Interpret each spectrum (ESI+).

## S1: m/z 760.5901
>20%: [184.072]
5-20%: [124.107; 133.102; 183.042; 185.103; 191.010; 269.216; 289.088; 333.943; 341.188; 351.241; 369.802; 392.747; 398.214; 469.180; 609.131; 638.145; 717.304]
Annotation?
Ion formula probably C42H83NO8P+. A better scan would help confirm this. Observed at 392 s.

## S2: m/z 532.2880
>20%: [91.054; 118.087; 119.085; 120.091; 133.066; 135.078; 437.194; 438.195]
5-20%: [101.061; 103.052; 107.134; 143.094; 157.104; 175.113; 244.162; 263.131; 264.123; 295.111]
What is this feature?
Fragments with one fitting formula: 91.054 C7H7+. Commonly read as 91.054 (benzyl or tropylium), though other structures fit. No formula scored well. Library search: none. Observed at 365 s.

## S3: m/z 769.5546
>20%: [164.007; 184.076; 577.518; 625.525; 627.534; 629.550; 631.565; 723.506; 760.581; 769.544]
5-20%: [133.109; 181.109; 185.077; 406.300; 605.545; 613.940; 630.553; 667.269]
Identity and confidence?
Ion formula probably C43H79NO8P+. What was isolated is the M+1 isotope of that ion. Observed at 532 s.

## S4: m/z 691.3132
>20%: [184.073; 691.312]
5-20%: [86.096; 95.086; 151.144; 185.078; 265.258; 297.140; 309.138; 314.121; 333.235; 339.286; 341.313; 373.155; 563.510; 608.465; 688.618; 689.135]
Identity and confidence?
Fragments with one fitting formula: 95.086 C7H11+, 86.096 C5H12N+. No formula scored well. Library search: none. Observed at 516 s.

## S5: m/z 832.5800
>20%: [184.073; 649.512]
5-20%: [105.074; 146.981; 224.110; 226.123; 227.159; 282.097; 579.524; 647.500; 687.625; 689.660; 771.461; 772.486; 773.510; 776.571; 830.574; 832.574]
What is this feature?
Likely the lipid PC 40:7 (C48H82NO8P, [M+H]+). Observed at 579 s.
Assigned peaks: m/z 832.574 C48H83NO8P+ precursor | m/z 773.510 C45H74O8P+ | m/z 687.625 C45H83O4+ | m/z 226.123 C15H16NO+

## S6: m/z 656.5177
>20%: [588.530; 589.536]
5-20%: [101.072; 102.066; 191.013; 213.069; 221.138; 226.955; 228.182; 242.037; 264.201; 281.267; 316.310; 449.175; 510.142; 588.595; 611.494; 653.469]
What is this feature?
Mass differences fit CH3NO to 611.494. No formula scored well. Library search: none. Observed at 665 s.

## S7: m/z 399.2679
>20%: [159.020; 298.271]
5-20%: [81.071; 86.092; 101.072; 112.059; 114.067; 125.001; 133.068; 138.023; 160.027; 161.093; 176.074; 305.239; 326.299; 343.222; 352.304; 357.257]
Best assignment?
Mass differences fit C2H2O to 357.257. Fragments with one fitting formula: 101.072 C4H9N2O+. No formula scored well. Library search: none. Observed at 462 s.

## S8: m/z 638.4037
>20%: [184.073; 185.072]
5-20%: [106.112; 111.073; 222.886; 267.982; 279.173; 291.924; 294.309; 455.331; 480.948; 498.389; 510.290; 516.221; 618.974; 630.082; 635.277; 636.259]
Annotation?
Ranked ion formulas (unconfirmed): C31H61NO10P+ (49% of fragment height). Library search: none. Observed at 456 s.

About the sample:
Species named by the depositors: Homo sapiens
Acquired on: maXis
Preparation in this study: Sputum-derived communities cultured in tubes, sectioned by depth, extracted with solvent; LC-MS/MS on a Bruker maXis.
Material: sputum culture section
Treatment: tobramycin
Title: 3D WinCF Tubes
Keywords: cystic fibrosis
Repository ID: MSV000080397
